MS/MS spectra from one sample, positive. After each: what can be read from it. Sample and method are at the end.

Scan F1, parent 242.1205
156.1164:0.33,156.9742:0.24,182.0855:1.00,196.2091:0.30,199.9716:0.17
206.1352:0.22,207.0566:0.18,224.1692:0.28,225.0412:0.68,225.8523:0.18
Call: Best ion formula, uncertain: C12H20NO2S+. A better scan would help confirm this. Some main peaks are unassigned, so the spectrum may be mixed. Retention 0.1 min.

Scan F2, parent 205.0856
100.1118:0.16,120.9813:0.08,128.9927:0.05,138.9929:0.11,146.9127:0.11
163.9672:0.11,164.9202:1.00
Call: Likely inorganic or metal-containing ion. A better scan would help confirm this. Estimated probability 0.78. Retention 0.2 min.

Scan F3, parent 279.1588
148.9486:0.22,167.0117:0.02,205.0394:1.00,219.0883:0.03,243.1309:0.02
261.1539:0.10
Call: Best ion formula, uncertain: C16H23O4+. A better scan would help confirm this. Some main peaks are unassigned, so the spectrum may be mixed. Retention 0.4 min.

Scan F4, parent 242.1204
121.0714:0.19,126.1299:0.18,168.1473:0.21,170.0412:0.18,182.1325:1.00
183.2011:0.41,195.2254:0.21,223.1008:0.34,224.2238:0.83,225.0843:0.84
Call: Best ion formula, uncertain: C12H20NO2S+. A better scan would help confirm this. Some main peaks are unassigned, so the spectrum may be mixed. Retention 0.5 min.

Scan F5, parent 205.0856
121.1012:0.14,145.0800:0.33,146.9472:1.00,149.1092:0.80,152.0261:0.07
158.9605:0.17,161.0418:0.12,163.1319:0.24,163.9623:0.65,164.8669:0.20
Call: Best ion formula, uncertain: C12H13O3+. A better scan would help confirm this. Some main peaks are unassigned, so the spectrum may be mixed. Retention 0.5 min.

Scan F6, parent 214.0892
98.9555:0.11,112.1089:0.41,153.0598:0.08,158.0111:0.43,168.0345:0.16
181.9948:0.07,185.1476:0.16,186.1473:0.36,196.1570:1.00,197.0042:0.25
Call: Best ion formula, uncertain: C10H16NO2S+. A better scan would help confirm this. Some main peaks are unassigned, so the spectrum may be mixed. Retention 0.6 min.

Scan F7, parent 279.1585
121.0813:0.03,123.1154:0.03,149.0230:1.00 "C8H5O3+",201.0490:0.04,220.9701:0.05
229.9239:0.09,239.9196:0.13,249.9033:0.04,261.2210:0.07,266.9758:0.04
Call: C16H23O4+; most likely C16H22O4 as [M+H]+. No structure assigned. Likely class: Benzene and substituted derivatives. A better scan would help confirm this. Estimated probability 0.90. Retention 0.8 min.
Ranked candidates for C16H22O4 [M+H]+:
29% Dibutyl phthalate, CCCCOC(=O)c1ccccc1C(=O)OCCCC
9% Diisobutyl phthalate, CC(C)COC(=O)c1ccccc1C(=O)OCC(C)C
6% MEHP, CCCCC(CC)COC(=O)c1ccccc1C(=O)O
4% Octyl hydrogen phthalate, CCCCCCCCOC(=O)c1ccccc1C(=O)O
52% none of these

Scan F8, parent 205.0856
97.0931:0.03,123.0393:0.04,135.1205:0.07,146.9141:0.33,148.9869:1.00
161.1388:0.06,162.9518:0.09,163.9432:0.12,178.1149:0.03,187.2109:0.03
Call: Best ion formula, uncertain: C12H13O3+. A better scan would help confirm this. Some main peaks are unassigned, so the spectrum may be mixed. Retention 1.1 min.

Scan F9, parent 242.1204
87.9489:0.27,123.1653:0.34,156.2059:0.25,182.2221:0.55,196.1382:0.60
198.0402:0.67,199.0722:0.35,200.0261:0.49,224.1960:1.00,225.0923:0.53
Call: Best ion formula, uncertain: C12H20NO2S+. A better scan would help confirm this. Some main peaks are unassigned, so the spectrum may be mixed. Retention 1.1 min.

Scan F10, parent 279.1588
95.0847:0.06 "C7H11+",121.1010:0.03,137.1331:0.03,147.1157:0.03,149.0231:1.00 "C8H5O3+"
158.9005:0.03,220.9712:0.05,229.9247:0.05,239.9200:0.09,275.3159:0.03
Call: C16H23O4+; most likely C16H22O4 as [M+H]+. No structure assigned. A better scan would help confirm this. Estimated probability 0.90. Retention 1.2 min.
Ranked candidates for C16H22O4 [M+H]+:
29% Dibutyl phthalate, CCCCOC(=O)c1ccccc1C(=O)OCCCC
9% Diisobutyl phthalate, CC(C)COC(=O)c1ccccc1C(=O)OCC(C)C
6% MEHP, CCCCC(CC)COC(=O)c1ccccc1C(=O)O
4% Octyl hydrogen phthalate, CCCCCCCCOC(=O)c1ccccc1C(=O)O
52% none of these

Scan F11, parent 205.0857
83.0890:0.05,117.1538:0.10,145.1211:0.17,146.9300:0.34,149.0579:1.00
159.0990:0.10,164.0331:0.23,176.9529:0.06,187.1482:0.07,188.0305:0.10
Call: Best ion formula, uncertain: C12H13O3+. A better scan would help confirm this. Some main peaks are unassigned, so the spectrum may be mixed. Retention 1.5 min.

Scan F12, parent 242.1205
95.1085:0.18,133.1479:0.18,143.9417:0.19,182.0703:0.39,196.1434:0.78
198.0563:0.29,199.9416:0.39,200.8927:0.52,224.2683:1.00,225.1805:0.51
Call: Best ion formula, uncertain: C12H20NO2S+. A better scan would help confirm this. Some main peaks are unassigned, so the spectrum may be mixed. Retention 1.7 min.

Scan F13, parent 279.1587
92.9460:0.02,149.0230:1.00 "C8H5O3+",198.8962:0.04,229.9246:0.02,239.9201:0.04
253.7151:0.02,266.8450:0.02
Call: C16H23O4+; most likely C16H22O4 as [M+H]+. No structure assigned. Estimated probability 0.91. Retention 2.1 min.
Ranked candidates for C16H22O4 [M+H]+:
30% Dibutyl phthalate, CCCCOC(=O)c1ccccc1C(=O)OCCCC
8% Diisobutyl phthalate, CC(C)COC(=O)c1ccccc1C(=O)OCC(C)C
5% MEHP, CCCCC(CC)COC(=O)c1ccccc1C(=O)O
5% Octyl hydrogen phthalate, CCCCCCCCOC(=O)c1ccccc1C(=O)O
52% none of these

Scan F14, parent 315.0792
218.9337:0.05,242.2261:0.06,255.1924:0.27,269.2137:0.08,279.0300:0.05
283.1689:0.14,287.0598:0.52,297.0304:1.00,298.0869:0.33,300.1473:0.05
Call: Best ion formula, uncertain: C10H16N2NaO8+. This ion alone may not settle the call. Some main peaks are unassigned, so the spectrum may be mixed. Retention 2.3 min.

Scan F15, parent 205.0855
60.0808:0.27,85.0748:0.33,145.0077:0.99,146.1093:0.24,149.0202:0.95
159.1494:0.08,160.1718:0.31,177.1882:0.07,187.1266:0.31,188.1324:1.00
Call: Best ion formula, uncertain: C12H13O3+. A better scan would help confirm this. Some main peaks are unassigned, so the spectrum may be mixed. Retention 2.4 min.

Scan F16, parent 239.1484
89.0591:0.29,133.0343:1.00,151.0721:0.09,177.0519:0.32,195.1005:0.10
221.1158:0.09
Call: The ion is C10H23O6+. A better scan would help confirm this. Some main peaks are unassigned, so the spectrum may be mixed. Retention 2.4 min.

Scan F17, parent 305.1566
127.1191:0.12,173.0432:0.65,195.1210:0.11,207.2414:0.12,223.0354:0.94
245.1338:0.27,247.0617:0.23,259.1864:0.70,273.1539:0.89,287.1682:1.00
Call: Best ion formula, uncertain: C12H26NaO7+. This ion alone may not settle the call. Retention 2.5 min.

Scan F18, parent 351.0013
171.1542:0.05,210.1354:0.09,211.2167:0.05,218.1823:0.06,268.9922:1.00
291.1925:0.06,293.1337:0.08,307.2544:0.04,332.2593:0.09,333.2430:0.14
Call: Probably not a sample metabolite as such: salt cluster ion, C8H12O8Na5+. A better scan would help confirm this. Estimated probability 0.95. Retention 2.5 min.

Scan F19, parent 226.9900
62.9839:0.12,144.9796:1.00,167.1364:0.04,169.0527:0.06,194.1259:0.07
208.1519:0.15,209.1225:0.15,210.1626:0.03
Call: Likely inorganic or metal-containing ion. A better scan would help confirm this. Estimated probability 0.78. Retention 2.6 min.

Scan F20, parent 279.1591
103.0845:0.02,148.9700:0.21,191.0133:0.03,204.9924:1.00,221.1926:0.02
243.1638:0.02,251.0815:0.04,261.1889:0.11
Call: Best ion formula, uncertain: C16H23O4+. A better scan would help confirm this. Some main peaks are unassigned, so the spectrum may be mixed. Retention 2.7 min.

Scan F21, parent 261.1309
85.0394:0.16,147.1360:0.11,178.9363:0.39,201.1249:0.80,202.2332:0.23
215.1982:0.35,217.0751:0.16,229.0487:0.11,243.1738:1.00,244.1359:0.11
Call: Best ion formula, uncertain: C10H22NaO6+. This ion alone may not settle the call. Some main peaks are unassigned, so the spectrum may be mixed. Retention 2.7 min.

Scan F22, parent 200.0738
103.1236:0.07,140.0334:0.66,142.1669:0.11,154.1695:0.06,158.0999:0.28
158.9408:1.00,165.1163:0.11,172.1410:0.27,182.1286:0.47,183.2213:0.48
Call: Best ion formula, uncertain: C9H14NO2S+. A better scan would help confirm this. Some main peaks are unassigned, so the spectrum may be mixed. Retention 2.8 min.

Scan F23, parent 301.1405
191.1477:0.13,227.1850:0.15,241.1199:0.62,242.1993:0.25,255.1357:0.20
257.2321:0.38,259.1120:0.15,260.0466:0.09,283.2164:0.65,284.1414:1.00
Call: Best ion formula, uncertain: C16H22NaO4+. Retention 2.8 min.

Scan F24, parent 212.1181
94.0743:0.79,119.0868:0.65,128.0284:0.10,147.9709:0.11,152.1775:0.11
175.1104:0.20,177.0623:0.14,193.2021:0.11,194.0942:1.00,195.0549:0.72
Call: Best ion formula, uncertain: C13H14N3+. A better scan would help confirm this. Some main peaks are unassigned, so the spectrum may be mixed. Retention 2.9 min.

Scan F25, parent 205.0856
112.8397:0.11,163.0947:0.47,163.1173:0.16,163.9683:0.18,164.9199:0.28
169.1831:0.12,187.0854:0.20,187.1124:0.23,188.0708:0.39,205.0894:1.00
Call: Best ion formula, uncertain: C12H13O3+. A better scan would help confirm this. Retention 3.0 min.

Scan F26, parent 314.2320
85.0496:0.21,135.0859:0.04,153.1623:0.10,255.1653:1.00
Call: The ion is C17H32NO4+. A better scan would help confirm this. Some main peaks are unassigned, so the spectrum may be mixed. Retention 3.1 min.

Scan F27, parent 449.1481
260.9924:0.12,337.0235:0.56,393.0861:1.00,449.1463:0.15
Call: Precursor loses C4H8 to 393.0861. Formula candidates: C20H25N4O6S+ (score 0.60, explains 86%). Top candidate: [M+H]+ of C20H24N4O6S. Under C20H25N4O6S+: fragment formulas: 393.0861 C16H17N4O6S+, 337.0235 C12H9N4O6S+, 260.9924 C6H5N4O6S+. Retention 3.1 min.

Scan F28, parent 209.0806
100.1119:0.23,120.9818:0.14,138.9925:0.14,139.1227:0.18,148.9891:0.07
149.0231:1.00 "C8H5O3+",149.0593:0.16 "C9H9O2+",182.1899:0.22,191.1062:0.08,191.1433:0.08
Call: Best ion formula, uncertain: C11H13O4+. Estimated probability 0.53. Retention 3.3 min.

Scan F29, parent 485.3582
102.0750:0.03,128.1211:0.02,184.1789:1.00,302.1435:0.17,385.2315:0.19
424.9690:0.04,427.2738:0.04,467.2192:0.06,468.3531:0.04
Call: Best ion formula, uncertain: C26H49N2O6+. A better scan would help confirm this. Some main peaks are unassigned, so the spectrum may be mixed. Retention 3.5 min.

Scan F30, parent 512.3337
104.1067:0.39 "C5H14NO+",184.0730:1.00 "C5H15NO4P+",258.1100:0.02,311.2575:0.02,494.3239:0.11 "C24H49NO7P+"
512.3339:0.38 "C24H51NO8P+ (precursor)"
Call: A weak lead: LPC 16:0;O, C24H50NO8P, [M+H]+. Estimated probability 0.99. Retention 3.6 min.

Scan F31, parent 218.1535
91.0537:0.02 "C7H7+",105.0690:0.01 "C8H9+",108.0441:0.01 "C6H6NO+",145.1011:0.02 "C11H13+",156.0733:0.01
158.9024:0.01,169.1013:0.01 "C13H13+",187.1113:0.01 "C13H15O+",216.0548:0.03,218.1535:1.00 "C14H20NO+ (precursor)"
Call: C14H20NO+; most likely C14H19NO as [M+H]+. No structure assigned. Estimated probability 0.76. Retention 3.6 min.

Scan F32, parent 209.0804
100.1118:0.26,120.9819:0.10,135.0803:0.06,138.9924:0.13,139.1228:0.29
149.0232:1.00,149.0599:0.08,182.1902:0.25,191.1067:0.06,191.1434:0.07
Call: Best ion formula, uncertain: C11H13O4+. Retention 3.8 min.

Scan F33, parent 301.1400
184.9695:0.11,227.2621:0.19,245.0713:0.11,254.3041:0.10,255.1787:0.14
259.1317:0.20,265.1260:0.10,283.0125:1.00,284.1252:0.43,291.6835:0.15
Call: The ion is C16H22NaO4+. This ion alone may not settle the call. Retention 3.9 min.

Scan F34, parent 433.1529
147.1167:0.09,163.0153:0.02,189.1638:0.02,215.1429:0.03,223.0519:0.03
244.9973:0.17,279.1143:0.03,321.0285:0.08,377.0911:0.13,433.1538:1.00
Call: Precursor loses C4H8 to 377.0911. Small ions: 147.1167 C11H15+. Formula candidates: C19H31O7P2+ (score 0.20, explains 87%). Retention 4.0 min.

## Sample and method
Organism: Homo sapiens
Instrument: LTQ Velos ETD
Study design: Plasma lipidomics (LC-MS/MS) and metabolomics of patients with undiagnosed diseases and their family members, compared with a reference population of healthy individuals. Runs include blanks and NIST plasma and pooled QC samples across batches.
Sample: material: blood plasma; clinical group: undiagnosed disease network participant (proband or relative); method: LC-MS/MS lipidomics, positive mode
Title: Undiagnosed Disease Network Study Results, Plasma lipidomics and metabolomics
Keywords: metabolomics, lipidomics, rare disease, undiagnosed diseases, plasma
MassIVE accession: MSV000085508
